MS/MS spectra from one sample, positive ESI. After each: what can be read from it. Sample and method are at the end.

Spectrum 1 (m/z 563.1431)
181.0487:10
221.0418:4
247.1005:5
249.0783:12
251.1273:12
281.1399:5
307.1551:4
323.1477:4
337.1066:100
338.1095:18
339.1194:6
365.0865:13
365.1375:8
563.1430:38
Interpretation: Fragment formulas: 281.1399 C15H21O5+, 249.0783 C13H13O5+, 221.0418 C9H10NaO5+. [M+Na]+ of C24H28O14; a weak lead is COc1cc(C(=O)OCC2OC(OC(=O)c3cc(OC)c(O)c(OC)c3)C(O)C(O)C2O)cc(OC)c1O or something close to it. Class: Tannins. Eluted at 190 s.
Chance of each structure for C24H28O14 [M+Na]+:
  COc1cc(C(=O)OCC2OC(OC(=O)c3cc(OC)c(O)c(OC)c3)C(O)C(O)C2O)cc(OC)c1O: 0.34
  COc1cc(C(=O)OCC2OC(Oc3c(OC)cc(C(=O)O)cc3OC)C(O)C(O)C2O)cc(OC)c1O: 0.31
  other: 0.35

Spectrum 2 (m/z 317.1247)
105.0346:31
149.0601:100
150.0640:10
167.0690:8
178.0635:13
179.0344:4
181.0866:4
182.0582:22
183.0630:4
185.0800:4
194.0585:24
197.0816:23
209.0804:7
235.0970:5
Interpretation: Ion C14H21O8+, likely [M+H]+ of C14H20O8; structure open. A better scan would help confirm this. Eluted at 150 s.

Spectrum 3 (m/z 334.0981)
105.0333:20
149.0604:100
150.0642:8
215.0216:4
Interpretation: No annotation. Eluted at 127 s.

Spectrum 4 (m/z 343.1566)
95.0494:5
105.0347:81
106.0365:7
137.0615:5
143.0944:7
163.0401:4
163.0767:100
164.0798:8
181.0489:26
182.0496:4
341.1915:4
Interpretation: Assigned ions: 181.0489 C9H9O4+, 163.0767 C10H11O2+, 163.0401 C9H7O3+, 137.0615 C8H9O2+, 105.0347 C7H5O+, 95.0494 C6H7O+. Tentatively Di(propylene glycol) dibenzoate, CC(COCC(C)OC(=O)c1ccccc1)OC(=O)c1ccccc1 (C20H22O5, [M+H]+). Class: Benzene and substituted derivatives. Eluted at 174 s.
Chance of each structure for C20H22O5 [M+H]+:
  Di(propylene glycol) dibenzoate, CC(COCC(C)OC(=O)c1ccccc1)OC(=O)c1ccccc1: 0.59
  2-(2-benzoyloxypropoxy)propyl benzoate, CC(COC(=O)c1ccccc1)OCC(C)OC(=O)c1ccccc1: 0.11
  3-(3-benzoyloxypropoxy)propyl benzoate, O=C(OCCCOCCCOC(=O)c1ccccc1)c1ccccc1: 0.10
  2-(1-benzoyloxypropan-2-yloxy)propyl benzoate, CC(COC(=O)c1ccccc1)OC(C)COC(=O)c1ccccc1: 0.09
  other: 0.11

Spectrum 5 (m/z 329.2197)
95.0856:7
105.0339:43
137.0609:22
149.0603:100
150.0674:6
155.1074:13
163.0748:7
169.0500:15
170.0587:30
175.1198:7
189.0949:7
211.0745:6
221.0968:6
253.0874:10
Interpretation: Ion C15H29N4O4+, likely [M+H]+ of C15H28N4O4; structure open. Class: Carboxylic acids and derivatives. A better scan would help confirm this. Eluted at 197 s.
Chance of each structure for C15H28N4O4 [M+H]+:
  CCCCCC(=O)CCC(=O)NC(CCCNC(=N)N)C(=O)O (in silico): 0.10
  CC(C)CCC(=O)CCC(=O)NC(CCCNC(=N)N)C(=O)O (in silico): 0.03
  other: 0.87

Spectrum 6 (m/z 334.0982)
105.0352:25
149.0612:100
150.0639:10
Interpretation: Unassigned. Eluted at 176 s.

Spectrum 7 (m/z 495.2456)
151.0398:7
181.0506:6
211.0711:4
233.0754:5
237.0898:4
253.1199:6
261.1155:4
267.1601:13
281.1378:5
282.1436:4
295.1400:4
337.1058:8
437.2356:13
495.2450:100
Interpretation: Tentative composition C20H40NaO12+. A better scan would help confirm this. Eluted at 189 s.

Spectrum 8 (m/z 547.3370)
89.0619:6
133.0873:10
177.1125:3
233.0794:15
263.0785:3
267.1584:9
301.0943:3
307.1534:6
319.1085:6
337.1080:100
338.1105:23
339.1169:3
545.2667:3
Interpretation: Assigned ions: 267.1584 C15H23O4+, 233.0794 C13H13O4+, 133.0873 C6H13O3+. Ion formula C24H51O13+; adduct and structure open. Much of the strong signal is not assigned to this ion. Eluted at 200 s.

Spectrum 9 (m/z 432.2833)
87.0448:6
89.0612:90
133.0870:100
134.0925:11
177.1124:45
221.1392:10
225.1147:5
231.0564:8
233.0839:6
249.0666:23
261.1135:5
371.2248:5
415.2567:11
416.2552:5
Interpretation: Precursor loses NH3 to 415.2567. Peaks explained: 133.0870 C6H13O3+, 89.0612 C4H9O2+. [M+NH4]+ of C18H38O10, probably Nonaethylene glycol, OCCOCCOCCOCCOCCOCCOCCOCCOCCO. Class: Organooxygen compounds. Eluted at 179 s.
Chance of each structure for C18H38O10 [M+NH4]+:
  Nonaethylene glycol, OCCOCCOCCOCCOCCOCCOCCOCCOCCO: 0.85
  other: 0.15

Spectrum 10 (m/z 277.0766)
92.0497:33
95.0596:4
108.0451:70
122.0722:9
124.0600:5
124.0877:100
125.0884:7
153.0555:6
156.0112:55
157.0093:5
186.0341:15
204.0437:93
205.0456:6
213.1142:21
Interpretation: Peaks explained: 213.1142 C12H13N4+, 186.0341 C6H8N3O2S+, 156.0112 C6H6NO2S+, 124.0877 C6H10N3+, 108.0451 C6H6NO+, 92.0497 C6H6N+. Ion C12H13N4O2S+, likely [M+H]+ of C12H12N4O2S; structure open. Class: Benzene and substituted derivatives. Eluted at 154 s.

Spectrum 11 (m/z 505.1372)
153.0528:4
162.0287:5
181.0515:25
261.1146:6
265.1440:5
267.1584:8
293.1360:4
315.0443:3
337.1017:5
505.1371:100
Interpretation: [M+Na]+ of C22H26O12; a weak lead is 4-Hydroxy-2-methoxyphenol 1-O-(6-O-syringoyl)glucoside, COc1cc(O)ccc1OC1OC(COC(=O)c2cc(OC)c(O)c(OC)c2)C(O)C(O)C1O or something close to it. Class: Tannins. A better scan would help confirm this. Eluted at 198 s.
Chance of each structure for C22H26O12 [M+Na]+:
  COc1cc(OC2OC(COC(=O)c3cc(OC)c(O)c(OC)c3)C(O)C(O)C2O)ccc1O: 0.20
  4-Hydroxy-2-methoxyphenol 1-O-(6-O-syringoyl)glucoside, COc1cc(O)ccc1OC1OC(COC(=O)c2cc(OC)c(O)c(OC)c2)C(O)C(O)C1O: 0.18
  other: 0.62

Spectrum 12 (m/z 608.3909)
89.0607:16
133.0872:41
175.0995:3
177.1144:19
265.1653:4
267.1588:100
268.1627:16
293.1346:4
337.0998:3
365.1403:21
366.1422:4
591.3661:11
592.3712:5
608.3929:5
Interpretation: Precursor loses NH3 to 591.3661. Fragments: 267.1588 C15H23O4+, 133.0872 C6H13O3+, 89.0607 C4H9O2+. Tentatively HO-PEG13-OH, OCCOCCOCCOCCOCCOCCOCCOCCOCCOCCOCCOCCOCCO (C26H54O14, [M+NH4]+). Class: Organooxygen compounds. Eluted at 203 s.
Chance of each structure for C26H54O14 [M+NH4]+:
  HO-PEG13-OH, OCCOCCOCCOCCOCCOCCOCCOCCOCCOCCOCCOCCOCCO: 0.61
  other: 0.39

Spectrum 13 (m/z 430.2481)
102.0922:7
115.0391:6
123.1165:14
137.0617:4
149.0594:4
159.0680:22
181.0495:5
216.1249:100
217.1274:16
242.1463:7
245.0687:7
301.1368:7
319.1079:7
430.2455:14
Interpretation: Peaks explained: 245.0687 C10H13O7+, 216.1249 C10H18NO4+, 123.1165 C9H15+, 102.0922 C5H12NO+. [M+H]+ of C21H35NO8, probably COC(=O)CCC(=O)OCCN1C(C)(C)CC(OC(=O)CCC(=O)OC)CC1(C)C. Eluted at 206 s.
Chance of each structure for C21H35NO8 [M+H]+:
  COC(=O)CCC(=O)OCCN1C(C)(C)CC(OC(=O)CCC(=O)OC)CC1(C)C: 0.76
  other: 0.24

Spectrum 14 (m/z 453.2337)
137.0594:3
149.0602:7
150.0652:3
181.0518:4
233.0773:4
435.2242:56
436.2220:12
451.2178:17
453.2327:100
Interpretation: Precursor loses H2O to 435.2242. Ion C19H34N4NaO7+, likely [M+Na]+ of C19H34N4O7; structure open. This ion alone may not settle the call. Eluted at 173 s.

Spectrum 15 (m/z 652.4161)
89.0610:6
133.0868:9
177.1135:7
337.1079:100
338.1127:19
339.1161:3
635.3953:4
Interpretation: Peaks explained: 177.1135 C8H17O4+, 133.0868 C6H13O3+, 89.0610 C4H9O2+. Tentative composition C28H62NO15+. Eluted at 207 s.

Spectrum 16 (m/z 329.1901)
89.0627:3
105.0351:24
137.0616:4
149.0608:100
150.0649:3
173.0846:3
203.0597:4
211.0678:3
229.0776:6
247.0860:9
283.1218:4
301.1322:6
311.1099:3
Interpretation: Formula candidates: C16H29N2O3S+ (71% of fragment height). Eluted at 208 s.

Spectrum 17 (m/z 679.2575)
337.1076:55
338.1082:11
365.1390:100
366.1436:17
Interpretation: Tentative composition C38H40NaO10+. This ion alone may not settle the call. Eluted at 196 s.

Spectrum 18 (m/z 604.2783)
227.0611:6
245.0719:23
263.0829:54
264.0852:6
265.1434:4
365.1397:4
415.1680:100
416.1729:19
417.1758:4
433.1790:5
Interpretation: Tentative composition C30H39N5NaO7+. This ion alone may not settle the call. Eluted at 213 s.

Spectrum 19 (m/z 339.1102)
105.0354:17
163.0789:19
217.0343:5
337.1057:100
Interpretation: Tentatively Diethylene glycol dibenzoate, O=C(OCCOCCOC(=O)c1ccccc1)c1ccccc1 (C18H18O5, [M+Na]+). The selected precursor is its M+2 isotope peak. Eluted at 111 s.

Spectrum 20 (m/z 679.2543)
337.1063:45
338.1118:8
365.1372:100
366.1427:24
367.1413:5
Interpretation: Formula candidates: C40H39O10+ (96% of fragment height); C33H43O15+ (100% of fragment height). Eluted at 165 s.

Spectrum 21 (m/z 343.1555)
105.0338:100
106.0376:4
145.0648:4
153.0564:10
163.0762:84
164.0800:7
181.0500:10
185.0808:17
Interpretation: Peaks explained: 185.0808 C9H13O4+, 163.0762 C10H11O2+, 105.0338 C7H5O+. Tentatively Di(propylene glycol) dibenzoate, CC(COCC(C)OC(=O)c1ccccc1)OC(=O)c1ccccc1 (C20H22O5, [M+H]+). Class: Benzene and substituted derivatives. Eluted at 137 s.
Chance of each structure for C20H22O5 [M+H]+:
  Di(propylene glycol) dibenzoate, CC(COCC(C)OC(=O)c1ccccc1)OC(=O)c1ccccc1: 0.59
  2-(2-benzoyloxypropoxy)propyl benzoate, CC(COC(=O)c1ccccc1)OCC(C)OC(=O)c1ccccc1: 0.11
  3-(3-benzoyloxypropoxy)propyl benzoate, O=C(OCCCOCCCOC(=O)c1ccccc1)c1ccccc1: 0.10
  2-(1-benzoyloxypropan-2-yloxy)propyl benzoate, CC(COC(=O)c1ccccc1)OC(C)COC(=O)c1ccccc1: 0.09
  other: 0.11

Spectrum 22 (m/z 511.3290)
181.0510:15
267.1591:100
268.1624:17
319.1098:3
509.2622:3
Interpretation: Ion formula C26H48NaO8+; adduct and structure open. A better scan would help confirm this. Eluted at 205 s.

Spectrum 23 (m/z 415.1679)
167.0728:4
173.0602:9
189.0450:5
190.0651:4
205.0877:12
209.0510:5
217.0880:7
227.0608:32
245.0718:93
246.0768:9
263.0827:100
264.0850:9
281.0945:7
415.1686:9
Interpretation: Formula candidates: C22H27N2O4S+ (100% of fragment height). Eluted at 211 s.

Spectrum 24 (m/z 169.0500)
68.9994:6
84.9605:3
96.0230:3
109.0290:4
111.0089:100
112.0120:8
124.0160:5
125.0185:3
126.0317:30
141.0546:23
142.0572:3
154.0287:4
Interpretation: Precursor loses CO to 141.0546. Fragments: 141.0546 C7H9O3+, 111.0089 C5H3O3+. Tentatively 2,6-Dimethoxyquinone, COC1=CC(=O)C=C(OC)C1=O (C8H8O4, [M+H]+). Class: Organooxygen compounds. Eluted at 106 s.
Chance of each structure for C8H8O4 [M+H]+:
  2,6-Dimethoxyquinone, COC1=CC(=O)C=C(OC)C1=O: 0.60
  2,5-Dimethoxy-1,4-benzoquinone, COC1=CC(=O)C(OC)=CC1=O: 0.14
  4,5-dimethoxycyclohexa-3,5-diene-1,2-dione, COC1=CC(=O)C(=O)C=C1OC: 0.05
  3,5-dimethoxycyclohexa-3,5-diene-1,2-dione, COC1=CC(=O)C(=O)C(OC)=C1: 0.04
  other: 0.17

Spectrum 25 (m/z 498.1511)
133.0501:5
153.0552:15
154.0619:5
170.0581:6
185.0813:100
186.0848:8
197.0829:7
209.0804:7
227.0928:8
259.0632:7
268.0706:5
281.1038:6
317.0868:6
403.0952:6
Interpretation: Tentative composition C19H29N3NaO9S+. This ion alone may not settle the call. Eluted at 150 s.

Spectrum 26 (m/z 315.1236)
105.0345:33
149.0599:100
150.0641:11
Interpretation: Fragment formulas: 149.0599 C9H9O2+, 105.0345 C7H5O+. Tentatively Diethylene glycol dibenzoate, O=C(OCCOCCOC(=O)c1ccccc1)c1ccccc1 (C18H18O5, [M+H]+). Eluted at 130 s.
Chance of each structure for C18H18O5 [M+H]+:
  Diethylene glycol dibenzoate, O=C(OCCOCCOC(=O)c1ccccc1)c1ccccc1: 0.56
  other: 0.44

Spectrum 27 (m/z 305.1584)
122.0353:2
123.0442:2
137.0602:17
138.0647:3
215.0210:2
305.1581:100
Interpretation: [M+Na]+ of C12H26O7, probably Hexaethylene glycol, OCCOCCOCCOCCOCCOCCO. This ion alone may not settle the call. Eluted at 123 s.

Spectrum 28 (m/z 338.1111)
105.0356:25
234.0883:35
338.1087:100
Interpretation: Tentatively Diethylene glycol dibenzoate, O=C(OCCOCCOC(=O)c1ccccc1)c1ccccc1 (C18H18O5, [M+Na]+). The selected precursor is its M+1 isotope peak. Eluted at 192 s.

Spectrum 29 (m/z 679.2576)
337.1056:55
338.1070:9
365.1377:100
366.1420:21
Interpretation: Formula candidates: C31H44NaO15+ (96% of fragment height). Eluted at 133 s.

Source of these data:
Organism: Homo sapiens
Acquired on: maXis
Study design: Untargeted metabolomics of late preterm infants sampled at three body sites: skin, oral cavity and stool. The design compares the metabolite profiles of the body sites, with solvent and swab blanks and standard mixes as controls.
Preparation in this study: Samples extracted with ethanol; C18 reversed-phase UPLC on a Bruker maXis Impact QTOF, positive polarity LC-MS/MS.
Method: C18 RP-UPLC maXis Impact positive mode
Material: skin swab
Clinical group: healthy late preterm infant
Repository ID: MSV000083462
